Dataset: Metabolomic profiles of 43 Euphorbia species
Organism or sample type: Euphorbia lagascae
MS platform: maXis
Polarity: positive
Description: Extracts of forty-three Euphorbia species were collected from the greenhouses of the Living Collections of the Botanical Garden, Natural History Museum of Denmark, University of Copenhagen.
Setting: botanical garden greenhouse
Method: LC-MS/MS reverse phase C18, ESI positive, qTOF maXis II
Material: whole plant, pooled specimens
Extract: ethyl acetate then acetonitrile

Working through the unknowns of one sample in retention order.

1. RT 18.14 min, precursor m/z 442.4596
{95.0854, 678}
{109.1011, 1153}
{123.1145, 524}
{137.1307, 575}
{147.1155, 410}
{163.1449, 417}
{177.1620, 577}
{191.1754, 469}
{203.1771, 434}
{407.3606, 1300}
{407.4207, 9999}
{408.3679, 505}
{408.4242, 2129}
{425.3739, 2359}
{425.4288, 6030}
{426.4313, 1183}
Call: Mass differences fit H2O + NH3 to 407.4207. Low-mass fragments fit 137.1307 C10H17+, 109.1011 C8H13+, 95.0854 C7H11+.

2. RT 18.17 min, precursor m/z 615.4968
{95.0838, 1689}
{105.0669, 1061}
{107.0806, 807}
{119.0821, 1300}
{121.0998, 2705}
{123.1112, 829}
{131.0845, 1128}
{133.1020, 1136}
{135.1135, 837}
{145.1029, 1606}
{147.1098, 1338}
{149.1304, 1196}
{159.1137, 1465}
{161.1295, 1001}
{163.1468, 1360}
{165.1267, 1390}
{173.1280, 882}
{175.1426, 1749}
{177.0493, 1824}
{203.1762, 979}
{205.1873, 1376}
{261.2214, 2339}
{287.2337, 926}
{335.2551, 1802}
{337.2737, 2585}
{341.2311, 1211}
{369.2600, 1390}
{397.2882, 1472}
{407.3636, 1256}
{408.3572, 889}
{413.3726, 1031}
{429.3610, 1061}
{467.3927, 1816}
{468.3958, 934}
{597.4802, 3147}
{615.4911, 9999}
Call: C39H67O5+; most likely C39H66O5 as [M+H]+. No structure assigned.

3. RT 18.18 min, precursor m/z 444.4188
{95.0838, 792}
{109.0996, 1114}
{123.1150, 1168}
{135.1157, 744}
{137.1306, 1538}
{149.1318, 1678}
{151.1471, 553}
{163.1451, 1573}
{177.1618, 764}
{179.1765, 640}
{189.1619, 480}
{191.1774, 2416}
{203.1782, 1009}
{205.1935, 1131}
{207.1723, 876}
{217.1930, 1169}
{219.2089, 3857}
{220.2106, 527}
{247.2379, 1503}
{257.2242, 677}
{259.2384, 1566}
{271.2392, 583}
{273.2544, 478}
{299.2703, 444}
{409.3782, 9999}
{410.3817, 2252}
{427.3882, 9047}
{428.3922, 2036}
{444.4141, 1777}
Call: C30H54NO+; most likely C30H50O as [M+NH4]+. No structure assigned. Confidence 0.74.
Assigned peaks: 444.4141: precursor | 427.3882: C30H51O+ | 409.3782: C30H49+ | 299.2703: C22H35+ | 273.2544: C20H33+ | 271.2392: C20H31+ | 257.2242: C19H29+ | 219.2089: C16H27+ | 217.1930: C16H25+ | 207.1723: C14H23O+ | 205.1935: C15H25+ | 203.1782: C15H23+ | 191.1774: C14H23+ | 189.1619: C14H21+ | 177.1618: C13H21+ | 151.1471: C11H19+ | 137.1306: C10H17+ | 123.1150: C9H15+ | 109.0996: C8H13+
Ranked candidates for C30H50O [M+NH4]+: beta-amyrin, CC1(C)CCC2(C)CCC3(C)C(=CCC4C5(C)CCC(O)C(C)(C)C5CCC43C)C2C1: 0.15 | CC(C)C1=C2CCC3(C)C(CCC4C5(C)CCC(O)C(C)(C)C5CCC43C)C2(C)CC1: 0.04 | something else: 0.81

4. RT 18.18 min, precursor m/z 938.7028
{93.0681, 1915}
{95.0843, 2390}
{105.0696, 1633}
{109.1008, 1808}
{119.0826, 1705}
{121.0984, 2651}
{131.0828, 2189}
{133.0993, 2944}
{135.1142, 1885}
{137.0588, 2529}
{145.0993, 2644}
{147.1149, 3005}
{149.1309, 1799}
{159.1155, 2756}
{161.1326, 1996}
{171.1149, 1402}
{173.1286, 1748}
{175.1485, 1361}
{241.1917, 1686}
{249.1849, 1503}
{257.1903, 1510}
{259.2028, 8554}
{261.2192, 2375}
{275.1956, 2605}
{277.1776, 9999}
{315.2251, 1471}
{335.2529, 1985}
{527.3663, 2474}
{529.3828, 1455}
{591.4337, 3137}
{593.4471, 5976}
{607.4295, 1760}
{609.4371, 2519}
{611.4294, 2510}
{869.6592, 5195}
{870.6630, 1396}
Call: Ion formula probably C57H96NO9+. Confidence 0.53.
Assigned peaks: 609.4371: C38H59NO5+• | 607.4295: C39H59O5+ | 591.4337: C39H59O4+ | 529.3828: C33H53O5+ | 527.3663: C33H51O5+ | 277.1776: C17H25O3+ | 261.2192: C18H29O+ | 259.2028: C18H27O+ | 171.1149: C13H15+ | 159.1155: C12H15+ | 145.0993: C11H13+ | 137.0588: C8H9O2+ | 109.1008: C8H13+ | 105.0696: C8H9+ | 95.0843: C7H11+

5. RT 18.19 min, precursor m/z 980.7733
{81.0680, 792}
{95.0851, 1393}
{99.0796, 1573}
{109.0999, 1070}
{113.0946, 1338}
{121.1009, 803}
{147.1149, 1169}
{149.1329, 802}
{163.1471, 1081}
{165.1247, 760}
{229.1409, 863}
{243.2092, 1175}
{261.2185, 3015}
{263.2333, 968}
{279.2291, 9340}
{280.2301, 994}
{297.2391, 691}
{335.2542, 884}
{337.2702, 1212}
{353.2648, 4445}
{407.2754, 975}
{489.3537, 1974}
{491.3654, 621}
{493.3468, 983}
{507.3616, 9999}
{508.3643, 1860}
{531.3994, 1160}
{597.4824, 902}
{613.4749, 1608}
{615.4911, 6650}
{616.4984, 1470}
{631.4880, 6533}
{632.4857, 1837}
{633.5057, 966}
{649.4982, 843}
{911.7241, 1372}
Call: Low-mass fragments fit 163.1471 C12H19+, 109.0999 C8H13+, 95.0851 C7H11+.

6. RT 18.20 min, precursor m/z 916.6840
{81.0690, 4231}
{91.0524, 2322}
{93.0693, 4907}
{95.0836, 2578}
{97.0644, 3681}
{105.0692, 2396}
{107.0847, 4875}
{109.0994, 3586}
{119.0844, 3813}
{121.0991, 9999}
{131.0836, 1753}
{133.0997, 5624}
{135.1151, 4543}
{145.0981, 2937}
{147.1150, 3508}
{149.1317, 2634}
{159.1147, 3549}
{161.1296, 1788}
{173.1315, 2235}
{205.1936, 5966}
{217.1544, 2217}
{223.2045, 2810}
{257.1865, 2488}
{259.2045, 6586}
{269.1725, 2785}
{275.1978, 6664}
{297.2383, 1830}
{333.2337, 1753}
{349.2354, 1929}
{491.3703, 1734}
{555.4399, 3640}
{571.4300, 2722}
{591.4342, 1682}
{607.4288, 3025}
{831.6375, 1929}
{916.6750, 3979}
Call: Ion formula probably C54H94NO10+. Confidence 0.54.
Assigned peaks: 916.6750: precursor | 571.4300: C36H59O5+ | 491.3703: C30H51O5+ | 349.2354: C21H33O4+ | 275.1978: C18H27O2+ | 269.1725: C15H25O4+ | 259.2045: C18H27O+ | 223.2045: C15H27O+ | 205.1936: C15H25+ | 173.1315: C13H17+ | 159.1147: C12H15+ | 131.0836: C10H11+ | 119.0844: C9H11+ | 109.0994: C8H13+ | 107.0847: C8H11+ | 105.0692: C8H9+ | 97.0644: C6H9O+ | 93.0693: C7H9+ | 81.0690: C6H9+

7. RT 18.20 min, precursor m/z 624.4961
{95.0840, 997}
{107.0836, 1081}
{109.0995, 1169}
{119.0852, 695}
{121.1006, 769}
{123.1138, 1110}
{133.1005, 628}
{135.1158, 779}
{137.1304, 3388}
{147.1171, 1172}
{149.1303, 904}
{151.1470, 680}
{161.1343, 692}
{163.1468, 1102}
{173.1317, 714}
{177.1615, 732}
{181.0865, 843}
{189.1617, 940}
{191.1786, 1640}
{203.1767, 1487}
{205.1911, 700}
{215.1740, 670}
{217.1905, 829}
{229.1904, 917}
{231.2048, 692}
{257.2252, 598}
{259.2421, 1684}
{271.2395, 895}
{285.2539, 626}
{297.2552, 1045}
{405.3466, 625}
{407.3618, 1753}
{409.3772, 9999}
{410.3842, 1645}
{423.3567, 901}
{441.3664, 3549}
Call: Ion formula probably C40H66NO4+. A better scan would help confirm this. Much of the strong signal is not assigned to this ion.

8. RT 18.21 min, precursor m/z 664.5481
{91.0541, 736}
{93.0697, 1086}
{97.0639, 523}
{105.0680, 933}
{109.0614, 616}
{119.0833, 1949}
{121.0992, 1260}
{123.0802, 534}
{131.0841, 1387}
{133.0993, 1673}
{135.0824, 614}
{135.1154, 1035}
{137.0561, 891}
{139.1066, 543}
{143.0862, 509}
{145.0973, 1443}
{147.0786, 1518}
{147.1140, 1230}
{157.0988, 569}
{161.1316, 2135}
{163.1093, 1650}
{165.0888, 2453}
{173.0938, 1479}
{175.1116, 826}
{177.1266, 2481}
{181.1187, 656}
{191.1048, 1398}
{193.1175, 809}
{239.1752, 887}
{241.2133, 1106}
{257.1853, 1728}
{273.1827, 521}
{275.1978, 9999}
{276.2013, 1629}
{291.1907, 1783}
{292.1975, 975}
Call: Low-mass fragments fit 131.0841 C10H11+, 123.0802 C8H11O+, 93.0697 C7H9+, 91.0541 C7H7+.

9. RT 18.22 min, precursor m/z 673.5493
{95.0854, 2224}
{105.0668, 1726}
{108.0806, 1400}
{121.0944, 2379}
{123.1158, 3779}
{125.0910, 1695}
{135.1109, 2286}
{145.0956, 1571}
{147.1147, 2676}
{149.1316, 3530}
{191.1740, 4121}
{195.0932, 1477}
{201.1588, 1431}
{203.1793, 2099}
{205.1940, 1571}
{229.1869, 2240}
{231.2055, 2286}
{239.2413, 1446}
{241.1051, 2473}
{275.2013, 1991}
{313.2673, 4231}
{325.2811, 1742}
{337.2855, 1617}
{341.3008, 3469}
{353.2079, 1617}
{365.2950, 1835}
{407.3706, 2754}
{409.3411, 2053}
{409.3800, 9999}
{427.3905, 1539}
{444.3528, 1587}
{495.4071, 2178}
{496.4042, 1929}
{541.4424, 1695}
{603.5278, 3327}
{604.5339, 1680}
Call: Ion formula probably C41H73N2O5+. Confidence 0.57.
Assigned peaks: 603.5278: C39H71O4+ | 541.4424: C35H59NO3+• | 427.3905: C30H51O+ | 409.3800: C30H49+ | 353.2079: C23H29O3+ | 341.3008: C21H41O3+ | 337.2855: C25H37+ | 325.2811: C19H37N2O2+ | 241.1051: C12H17O5+ | 231.2055: C12H27N2O2+ | 205.1940: C15H25+ | 201.1588: C10H21N2O2+ | 191.1740: C9H23N2O2+ | 145.0956: C6H13N2O2+ | 123.1158: C9H15+ | 108.0806: C7H10N+ | 95.0854: C7H11+

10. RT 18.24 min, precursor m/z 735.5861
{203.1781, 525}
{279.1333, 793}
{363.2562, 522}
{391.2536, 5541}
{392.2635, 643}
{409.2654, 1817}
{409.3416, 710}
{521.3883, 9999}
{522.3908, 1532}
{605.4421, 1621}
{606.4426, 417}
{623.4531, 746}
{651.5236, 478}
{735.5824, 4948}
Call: Ion formula probably C43H79N2O7+. Confidence 0.70.
Assigned peaks: 735.5824: precursor | 651.5236: C38H71N2O6+ | 521.3883: C30H53N2O5+ | 409.3416: C24H45N2O3+ | 409.2654: C22H37N2O5+ | 279.1333: C14H19N2O4+ | 203.1781: C15H23+

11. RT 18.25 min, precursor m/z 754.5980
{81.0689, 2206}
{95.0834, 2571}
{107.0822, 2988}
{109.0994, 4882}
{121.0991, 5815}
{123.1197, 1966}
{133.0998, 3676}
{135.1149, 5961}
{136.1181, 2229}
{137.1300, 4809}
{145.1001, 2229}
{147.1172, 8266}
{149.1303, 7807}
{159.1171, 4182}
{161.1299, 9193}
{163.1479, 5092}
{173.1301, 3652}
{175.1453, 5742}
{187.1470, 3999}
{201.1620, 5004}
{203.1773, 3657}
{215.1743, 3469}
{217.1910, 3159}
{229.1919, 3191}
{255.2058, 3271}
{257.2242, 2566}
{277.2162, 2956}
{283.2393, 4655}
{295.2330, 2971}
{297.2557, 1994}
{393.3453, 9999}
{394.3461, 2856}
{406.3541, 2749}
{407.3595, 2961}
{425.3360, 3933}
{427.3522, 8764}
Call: Low-mass fragments fit 145.1001 C11H13+, 109.0994 C8H13+, 81.0689 C6H9+.

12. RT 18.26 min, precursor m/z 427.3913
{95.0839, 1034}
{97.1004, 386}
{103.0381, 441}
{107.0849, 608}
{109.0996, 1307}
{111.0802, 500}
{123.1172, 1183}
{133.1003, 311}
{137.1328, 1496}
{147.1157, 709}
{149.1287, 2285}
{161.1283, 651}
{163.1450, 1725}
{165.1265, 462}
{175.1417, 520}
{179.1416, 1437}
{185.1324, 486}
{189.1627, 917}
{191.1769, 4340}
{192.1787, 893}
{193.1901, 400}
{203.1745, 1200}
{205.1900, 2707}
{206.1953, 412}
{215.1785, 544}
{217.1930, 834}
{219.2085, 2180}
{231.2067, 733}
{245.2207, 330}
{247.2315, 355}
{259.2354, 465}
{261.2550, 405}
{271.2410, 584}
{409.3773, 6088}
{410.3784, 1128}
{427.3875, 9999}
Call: C30H51O+; most likely C30H50O as [M+H]+. No structure assigned. Likely class: Prenol lipids. Confidence 0.85.
Assigned peaks: 427.3875: precursor | 409.3773: C30H49+ | 271.2410: C20H31+ | 261.2550: C19H33+ | 219.2085: C16H27+ | 217.1930: C16H25+ | 215.1785: C16H23+ | 191.1769: C14H23+ | 189.1627: C14H21+ | 179.1416: C12H19O+ | 165.1265: C11H17O+ | 111.0802: C7H11O+ | 109.0996: C8H13+ | 107.0849: C8H11+ | 97.1004: C7H13+ | 95.0839: C7H11+

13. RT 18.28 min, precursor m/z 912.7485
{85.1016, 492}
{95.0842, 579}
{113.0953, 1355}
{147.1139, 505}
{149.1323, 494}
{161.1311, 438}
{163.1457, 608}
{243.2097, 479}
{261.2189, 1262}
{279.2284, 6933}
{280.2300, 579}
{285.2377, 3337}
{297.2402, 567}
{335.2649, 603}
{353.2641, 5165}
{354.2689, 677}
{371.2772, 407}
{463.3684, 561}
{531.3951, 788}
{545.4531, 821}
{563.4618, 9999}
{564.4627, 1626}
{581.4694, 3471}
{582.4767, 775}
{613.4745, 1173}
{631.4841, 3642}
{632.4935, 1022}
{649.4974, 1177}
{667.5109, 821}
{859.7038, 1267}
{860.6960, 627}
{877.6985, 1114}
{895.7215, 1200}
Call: Mass differences fit NH3 to 895.7215. Low-mass fragments fit 113.0953 C7H13O+, 95.0842 C7H11+.

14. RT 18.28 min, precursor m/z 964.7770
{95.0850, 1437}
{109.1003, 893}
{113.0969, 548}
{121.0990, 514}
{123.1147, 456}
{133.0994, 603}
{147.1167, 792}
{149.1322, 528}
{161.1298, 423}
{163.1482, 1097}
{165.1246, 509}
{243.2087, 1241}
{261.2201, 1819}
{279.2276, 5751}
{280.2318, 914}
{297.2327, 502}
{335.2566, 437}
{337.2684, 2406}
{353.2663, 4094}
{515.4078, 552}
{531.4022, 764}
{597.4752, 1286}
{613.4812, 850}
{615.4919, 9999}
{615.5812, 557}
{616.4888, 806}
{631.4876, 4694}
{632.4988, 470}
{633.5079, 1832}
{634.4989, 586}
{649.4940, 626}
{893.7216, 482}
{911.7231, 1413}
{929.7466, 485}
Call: Low-mass fragments fit 109.1003 C8H13+, 95.0850 C7H11+.

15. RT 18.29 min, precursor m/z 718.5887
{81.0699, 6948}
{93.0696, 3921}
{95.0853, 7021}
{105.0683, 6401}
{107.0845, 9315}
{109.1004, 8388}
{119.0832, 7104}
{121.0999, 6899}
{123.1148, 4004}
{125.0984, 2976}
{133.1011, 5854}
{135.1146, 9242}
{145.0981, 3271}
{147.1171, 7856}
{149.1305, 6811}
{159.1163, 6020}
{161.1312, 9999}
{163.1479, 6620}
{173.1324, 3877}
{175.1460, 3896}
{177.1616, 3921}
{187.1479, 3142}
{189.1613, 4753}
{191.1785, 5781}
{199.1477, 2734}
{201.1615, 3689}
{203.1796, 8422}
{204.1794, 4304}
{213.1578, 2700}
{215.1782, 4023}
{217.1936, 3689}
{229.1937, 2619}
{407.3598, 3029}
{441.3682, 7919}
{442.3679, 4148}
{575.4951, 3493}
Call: Low-mass fragments fit 159.1163 C12H15+, 109.1004 C8H13+, 107.0845 C8H11+, 105.0683 C8H9+, 95.0853 C7H11+, 93.0696 C7H9+, 81.0699 C6H9+.
